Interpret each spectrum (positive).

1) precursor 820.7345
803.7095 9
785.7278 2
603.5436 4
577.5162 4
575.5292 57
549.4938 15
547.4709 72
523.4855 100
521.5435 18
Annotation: Ion formula probably C51H98NO6+. Eluted at 1620 s.

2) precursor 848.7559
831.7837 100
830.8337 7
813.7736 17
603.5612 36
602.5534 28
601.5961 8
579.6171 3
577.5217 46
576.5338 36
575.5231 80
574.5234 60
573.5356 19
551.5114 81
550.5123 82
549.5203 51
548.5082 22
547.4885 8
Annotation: Ion formula probably C53H100NO6+. The selected precursor is its M+2 isotope peak. Eluted at 1620 s.

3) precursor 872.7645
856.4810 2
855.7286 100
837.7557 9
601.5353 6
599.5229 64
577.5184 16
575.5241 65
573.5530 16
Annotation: The ion is C55H102NO6+. Estimated probability 0.95. Eluted at 1627 s.
Peak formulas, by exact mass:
m/z 575.5241 C34H71O6+
m/z 577.5184 C37H69O4+
m/z 599.5229 C36H71O6+

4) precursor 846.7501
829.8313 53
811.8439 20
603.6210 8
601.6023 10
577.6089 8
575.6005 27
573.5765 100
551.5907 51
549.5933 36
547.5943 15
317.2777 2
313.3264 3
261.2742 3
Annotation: The ion is C53H100NO6+. A better scan would help confirm this. Eluted at 1628 s.

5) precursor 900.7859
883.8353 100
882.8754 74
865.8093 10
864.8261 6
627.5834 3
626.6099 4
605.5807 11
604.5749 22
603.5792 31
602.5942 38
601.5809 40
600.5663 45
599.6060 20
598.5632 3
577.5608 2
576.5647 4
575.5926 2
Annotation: Ion formula probably C57H104NO6+. The selected precursor is its M+2 isotope peak. Eluted at 1631 s.

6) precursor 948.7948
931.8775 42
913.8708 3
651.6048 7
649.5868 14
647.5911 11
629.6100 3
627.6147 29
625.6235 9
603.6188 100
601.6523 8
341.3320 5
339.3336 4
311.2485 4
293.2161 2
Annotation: Ion formula probably C61H106NO6+. A better scan would help confirm this. Eluted at 1635 s.

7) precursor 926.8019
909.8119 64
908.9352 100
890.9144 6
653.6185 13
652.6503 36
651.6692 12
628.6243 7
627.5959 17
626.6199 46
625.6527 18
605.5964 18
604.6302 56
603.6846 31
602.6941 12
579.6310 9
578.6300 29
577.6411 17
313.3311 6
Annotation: The ion is C59H106NO6+. The selected precursor is its M+2 isotope peak. Eluted at 1639 s.

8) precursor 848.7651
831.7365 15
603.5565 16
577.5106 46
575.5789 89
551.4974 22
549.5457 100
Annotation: Ion formula probably C53H102NO6+. Eluted at 1646 s.

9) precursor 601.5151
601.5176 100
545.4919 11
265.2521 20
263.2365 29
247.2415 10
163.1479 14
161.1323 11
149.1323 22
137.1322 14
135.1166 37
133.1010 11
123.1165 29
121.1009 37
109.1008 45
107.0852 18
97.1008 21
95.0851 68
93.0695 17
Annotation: Ion formula probably C39H69O4+. Estimated probability 0.85. Eluted at 1650 s.
Peak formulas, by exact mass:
m/z 93.0695 C7H9+
m/z 95.0851 C7H11+
m/z 97.1008 C7H13+
m/z 107.0852 C8H11+
m/z 109.1008 C8H13+
m/z 121.1009 C9H13+
m/z 123.1165 C9H15+
m/z 133.1010 C10H13+
m/z 135.1166 C10H15+
m/z 137.1322 C10H17+
m/z 149.1323 C11H17+
m/z 161.1323 C12H17+
m/z 163.1479 C12H19+
m/z 247.2415 C18H31+
m/z 263.2365 C18H31O+
m/z 265.2521 C18H33O+
m/z 545.4919 C36H65O3+ (C3H4O lost)
m/z 601.5176 precursor

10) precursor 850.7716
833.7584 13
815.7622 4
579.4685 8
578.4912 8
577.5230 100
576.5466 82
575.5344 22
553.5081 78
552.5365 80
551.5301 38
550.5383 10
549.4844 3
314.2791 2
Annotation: The ion is C53H102NO6+. The selected precursor is its M+2 isotope peak. Eluted at 1651 s.

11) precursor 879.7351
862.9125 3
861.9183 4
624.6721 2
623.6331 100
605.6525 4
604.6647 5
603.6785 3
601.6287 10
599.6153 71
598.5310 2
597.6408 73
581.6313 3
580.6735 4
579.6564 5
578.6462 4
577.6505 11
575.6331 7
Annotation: The ion is C55H100NaO6+. A better scan would help confirm this. Eluted at 1651 s.

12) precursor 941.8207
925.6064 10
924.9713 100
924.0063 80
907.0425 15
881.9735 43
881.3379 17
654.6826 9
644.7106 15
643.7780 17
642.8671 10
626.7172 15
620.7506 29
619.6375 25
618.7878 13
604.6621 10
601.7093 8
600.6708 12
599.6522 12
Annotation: Ion formula probably C59H109N2O6+. This ion alone may not settle the call. Eluted at 1659 s.

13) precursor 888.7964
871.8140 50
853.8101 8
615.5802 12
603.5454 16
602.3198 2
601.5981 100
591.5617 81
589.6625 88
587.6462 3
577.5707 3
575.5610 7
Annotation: Ion formula probably C56H106NO6+. Eluted at 1663 s.

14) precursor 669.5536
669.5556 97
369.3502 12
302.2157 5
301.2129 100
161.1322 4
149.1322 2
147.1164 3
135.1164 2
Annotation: A weak lead: CE 18:3, C45H74O2, [M+Na]+. Estimated probability 0.55. Eluted at 1664 s.
Peak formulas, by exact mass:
m/z 301.2129 C18H30NaO2+
m/z 369.3502 C27H45+
m/z 669.5556 precursor

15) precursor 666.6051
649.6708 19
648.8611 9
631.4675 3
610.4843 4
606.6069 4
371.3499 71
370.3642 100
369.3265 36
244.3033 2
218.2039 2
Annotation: Ion formula probably C45H78NO2+. The selected precursor is its M+2 isotope peak. Eluted at 1666 s.

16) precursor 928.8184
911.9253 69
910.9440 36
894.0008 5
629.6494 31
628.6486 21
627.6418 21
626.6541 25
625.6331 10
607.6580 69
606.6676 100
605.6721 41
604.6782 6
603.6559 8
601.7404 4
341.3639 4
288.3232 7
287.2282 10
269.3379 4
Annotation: Ion formula probably C59H108NO6+. The selected precursor is its M+2 isotope peak. Estimated probability 0.78. Eluted at 1669 s.

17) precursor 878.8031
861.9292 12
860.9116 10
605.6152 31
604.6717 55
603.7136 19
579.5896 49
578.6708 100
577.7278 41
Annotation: Ion formula probably C55H106NO6+. The selected precursor is its M+2 isotope peak. Eluted at 1672 s.

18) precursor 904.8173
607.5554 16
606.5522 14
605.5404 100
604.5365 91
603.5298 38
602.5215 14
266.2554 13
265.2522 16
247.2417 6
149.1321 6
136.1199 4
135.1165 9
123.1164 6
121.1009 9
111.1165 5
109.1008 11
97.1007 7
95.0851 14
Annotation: The ion is C57H108NO6+. The selected precursor is its M+2 isotope peak. Eluted at 1674 s.

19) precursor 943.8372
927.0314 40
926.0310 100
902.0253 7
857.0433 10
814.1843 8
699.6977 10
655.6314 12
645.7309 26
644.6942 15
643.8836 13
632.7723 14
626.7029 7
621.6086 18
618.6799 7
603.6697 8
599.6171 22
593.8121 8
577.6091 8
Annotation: Ion formula probably C59H111N2O6+. This ion alone may not settle the call. Eluted at 1677 s.

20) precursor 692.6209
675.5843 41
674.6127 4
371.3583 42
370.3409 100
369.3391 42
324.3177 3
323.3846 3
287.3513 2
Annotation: Ion formula probably C47H80NO2+. The selected precursor is its M+2 isotope peak. Eluted at 1677 s.

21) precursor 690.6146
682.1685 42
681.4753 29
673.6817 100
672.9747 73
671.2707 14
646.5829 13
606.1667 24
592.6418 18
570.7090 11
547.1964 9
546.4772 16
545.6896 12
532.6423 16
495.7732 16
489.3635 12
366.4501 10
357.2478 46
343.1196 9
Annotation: Ion formula probably C47H80NO2+. A better scan would help confirm this. Eluted at 1684 s.

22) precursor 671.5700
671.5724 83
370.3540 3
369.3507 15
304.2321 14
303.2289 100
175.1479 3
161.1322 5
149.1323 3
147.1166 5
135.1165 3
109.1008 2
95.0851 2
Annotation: A weak lead: CE 18:2, C45H76O2, [M+Na]+. Estimated probability 0.58. Eluted at 1686 s.
Peak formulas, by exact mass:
m/z 147.1166 C11H15+
m/z 161.1322 C12H17+
m/z 303.2289 C18H32NaO2+
m/z 369.3507 C27H45+
m/z 671.5724 precursor

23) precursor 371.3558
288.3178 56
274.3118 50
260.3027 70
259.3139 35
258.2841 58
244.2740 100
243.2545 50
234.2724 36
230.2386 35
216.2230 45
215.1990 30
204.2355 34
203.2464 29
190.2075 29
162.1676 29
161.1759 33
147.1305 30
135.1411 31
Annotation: Ion formula probably C27H45+. The selected precursor is its M+2 isotope peak. Eluted at 1690 s.

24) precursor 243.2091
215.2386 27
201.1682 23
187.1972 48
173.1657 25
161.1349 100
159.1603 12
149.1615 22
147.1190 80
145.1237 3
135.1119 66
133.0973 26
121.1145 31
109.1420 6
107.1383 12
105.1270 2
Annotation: The ion is C18H27+. A better scan would help confirm this. Some main peaks are unassigned, so the spectrum may be mixed. Eluted at 1695 s.

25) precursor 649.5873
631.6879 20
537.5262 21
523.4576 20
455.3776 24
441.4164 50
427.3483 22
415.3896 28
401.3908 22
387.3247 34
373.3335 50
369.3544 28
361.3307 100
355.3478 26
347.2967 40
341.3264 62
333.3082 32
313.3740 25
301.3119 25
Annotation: Ion formula probably C45H77O2+. A better scan would help confirm this. Some main peaks are unassigned, so the spectrum may be mixed. Eluted at 1696 s.

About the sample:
Organism: Homo sapiens
Acquired on: LTQ Velos ETD
Study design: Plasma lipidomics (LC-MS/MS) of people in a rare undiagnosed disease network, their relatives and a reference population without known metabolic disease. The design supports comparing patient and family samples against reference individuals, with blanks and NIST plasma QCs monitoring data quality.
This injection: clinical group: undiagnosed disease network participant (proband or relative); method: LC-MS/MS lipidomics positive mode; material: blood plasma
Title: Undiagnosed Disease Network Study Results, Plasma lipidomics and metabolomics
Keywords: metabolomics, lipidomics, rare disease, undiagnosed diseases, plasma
